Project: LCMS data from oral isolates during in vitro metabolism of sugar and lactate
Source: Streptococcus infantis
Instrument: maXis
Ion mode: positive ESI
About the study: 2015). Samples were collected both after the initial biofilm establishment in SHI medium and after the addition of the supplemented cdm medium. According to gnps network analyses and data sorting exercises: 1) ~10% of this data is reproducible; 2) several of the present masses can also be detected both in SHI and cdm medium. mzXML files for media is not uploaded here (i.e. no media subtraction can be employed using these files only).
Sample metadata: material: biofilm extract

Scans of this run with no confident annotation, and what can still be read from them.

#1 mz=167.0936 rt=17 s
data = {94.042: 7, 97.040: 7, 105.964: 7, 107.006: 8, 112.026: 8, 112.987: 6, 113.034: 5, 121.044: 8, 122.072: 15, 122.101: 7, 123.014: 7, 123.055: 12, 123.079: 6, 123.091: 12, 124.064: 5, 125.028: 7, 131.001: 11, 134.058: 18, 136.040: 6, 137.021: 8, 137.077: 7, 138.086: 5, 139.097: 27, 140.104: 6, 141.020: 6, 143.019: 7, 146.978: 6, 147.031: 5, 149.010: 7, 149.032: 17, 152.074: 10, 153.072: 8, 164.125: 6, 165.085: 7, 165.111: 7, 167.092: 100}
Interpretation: Neutral losses: CO to 139.097, CH3NO to 122.072.

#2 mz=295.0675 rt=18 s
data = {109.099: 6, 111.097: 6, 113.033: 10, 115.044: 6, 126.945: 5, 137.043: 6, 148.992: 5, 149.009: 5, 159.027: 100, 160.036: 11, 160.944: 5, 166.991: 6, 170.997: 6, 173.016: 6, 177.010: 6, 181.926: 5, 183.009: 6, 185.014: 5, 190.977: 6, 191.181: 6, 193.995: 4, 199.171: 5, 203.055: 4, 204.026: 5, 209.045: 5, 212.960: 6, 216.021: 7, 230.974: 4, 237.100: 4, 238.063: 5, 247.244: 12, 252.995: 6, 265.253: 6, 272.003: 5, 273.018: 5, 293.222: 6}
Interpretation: Tentatively Hypoxanthine, Oc1ncnc2nc[nH]c12 (C5H4N4O, [2M+Na]+). This ion alone may not settle the call. Estimated probability 0.62.
Assigned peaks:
- m/z 159.027 C5H4N4NaO+ loss of C5H4N4O

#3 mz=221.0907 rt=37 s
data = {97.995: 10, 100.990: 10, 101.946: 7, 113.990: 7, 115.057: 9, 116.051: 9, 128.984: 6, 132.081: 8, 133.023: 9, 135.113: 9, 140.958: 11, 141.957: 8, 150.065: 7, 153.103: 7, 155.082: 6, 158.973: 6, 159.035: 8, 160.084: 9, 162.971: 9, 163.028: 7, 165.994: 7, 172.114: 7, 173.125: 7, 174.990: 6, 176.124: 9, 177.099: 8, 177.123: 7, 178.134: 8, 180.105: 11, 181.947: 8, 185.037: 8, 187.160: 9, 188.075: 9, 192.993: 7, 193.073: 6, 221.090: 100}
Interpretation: Tentative composition C9H14N2NaO3+. This ion alone may not settle the call.

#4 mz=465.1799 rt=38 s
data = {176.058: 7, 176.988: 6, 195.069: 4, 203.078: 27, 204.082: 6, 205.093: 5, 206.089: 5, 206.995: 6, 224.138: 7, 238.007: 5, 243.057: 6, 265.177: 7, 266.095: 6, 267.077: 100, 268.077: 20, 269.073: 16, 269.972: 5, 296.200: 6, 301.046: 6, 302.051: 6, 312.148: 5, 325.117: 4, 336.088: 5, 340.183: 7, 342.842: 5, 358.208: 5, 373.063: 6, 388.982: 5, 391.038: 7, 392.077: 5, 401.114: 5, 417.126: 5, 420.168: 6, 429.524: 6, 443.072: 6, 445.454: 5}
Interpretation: Ranked ion formulas (unconfirmed): C24H25N4O6+ (score 0.13, explains 81%).

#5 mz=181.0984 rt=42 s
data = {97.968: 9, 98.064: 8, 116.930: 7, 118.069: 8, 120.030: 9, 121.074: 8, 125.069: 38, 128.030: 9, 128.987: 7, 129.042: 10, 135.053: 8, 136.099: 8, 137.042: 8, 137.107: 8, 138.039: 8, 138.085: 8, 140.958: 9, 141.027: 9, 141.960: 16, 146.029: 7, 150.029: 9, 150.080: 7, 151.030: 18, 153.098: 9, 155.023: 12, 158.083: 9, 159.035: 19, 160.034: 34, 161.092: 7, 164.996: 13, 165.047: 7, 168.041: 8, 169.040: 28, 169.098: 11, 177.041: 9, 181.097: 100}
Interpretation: Tentative composition C9H13N2O2+. A better scan would help confirm this. Some main peaks are unassigned, so the spectrum may be mixed.

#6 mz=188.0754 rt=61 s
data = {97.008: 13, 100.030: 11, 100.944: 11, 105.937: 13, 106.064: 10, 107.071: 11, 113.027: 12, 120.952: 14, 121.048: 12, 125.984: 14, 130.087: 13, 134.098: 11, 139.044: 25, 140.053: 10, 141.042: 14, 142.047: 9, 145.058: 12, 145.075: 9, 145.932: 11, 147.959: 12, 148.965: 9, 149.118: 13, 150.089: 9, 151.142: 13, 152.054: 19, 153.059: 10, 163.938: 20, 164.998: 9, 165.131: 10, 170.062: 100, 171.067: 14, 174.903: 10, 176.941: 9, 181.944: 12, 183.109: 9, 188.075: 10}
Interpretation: Tentative composition C8H14NO2S+.

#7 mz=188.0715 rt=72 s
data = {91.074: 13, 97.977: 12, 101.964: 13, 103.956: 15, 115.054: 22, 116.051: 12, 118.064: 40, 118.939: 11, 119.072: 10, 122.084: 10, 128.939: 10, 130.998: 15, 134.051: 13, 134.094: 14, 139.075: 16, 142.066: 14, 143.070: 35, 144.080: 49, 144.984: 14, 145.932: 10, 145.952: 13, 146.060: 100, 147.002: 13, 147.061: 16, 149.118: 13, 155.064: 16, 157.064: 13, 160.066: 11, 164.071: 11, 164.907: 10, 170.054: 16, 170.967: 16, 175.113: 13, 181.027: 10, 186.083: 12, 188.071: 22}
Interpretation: The ion is C11H10NO2+. Some main peaks are unassigned, so the spectrum may be mixed.

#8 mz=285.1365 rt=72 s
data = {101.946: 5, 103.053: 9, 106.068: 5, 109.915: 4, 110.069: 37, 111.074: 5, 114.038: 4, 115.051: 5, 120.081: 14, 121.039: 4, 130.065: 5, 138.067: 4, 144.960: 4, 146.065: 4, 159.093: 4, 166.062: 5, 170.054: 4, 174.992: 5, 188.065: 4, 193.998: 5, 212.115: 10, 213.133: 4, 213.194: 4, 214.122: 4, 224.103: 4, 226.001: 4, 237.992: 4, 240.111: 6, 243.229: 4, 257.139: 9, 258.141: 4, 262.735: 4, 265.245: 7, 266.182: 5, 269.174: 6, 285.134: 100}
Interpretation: Tentative composition C15H17N4O2+. A better scan would help confirm this. Estimated probability 0.82.
Structure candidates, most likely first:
- CYCLO(-HIS-PHE), O=C1NC(Cc2cnc[nH]2)C(=O)NC1Cc1ccccc1 as [M+H]+ 36%
- Phe-his, NC(Cc1ccccc1)C(=O)NC(Cc1cnc[nH]1)C(=O)O as [M+H-H2O]+ 10%
- something else 54%
Assigned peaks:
- m/z 103.053 C8H7+ loss of C7H10N4O2
- m/z 110.069 C5H8N3+ loss of C10H9NO2
- m/z 115.051 C4H7N2O2+ loss of C11H10N2
- m/z 120.081 C8H10N+ loss of C7H7N3O2
- m/z 121.039 C6H5N2O+ loss of C9H12N2O
- m/z 130.065 C9H8N+ loss of C6H9N3O2
- m/z 138.067 C6H8N3O+ loss of C9H9NO
- m/z 159.093 C10H11N2+ loss of C5H6N2O2
- m/z 166.062 C7H8N3O2+ loss of C8H9N
- m/z 212.115 C13H14N3+ loss of C2H3NO2
- m/z 214.122 C14H16NO+ loss of CHN3O
- m/z 240.111 C14H14N3O+ loss of CH3NO
- m/z 257.139 C14H17N4O+ loss of CO
- m/z 285.134 precursor
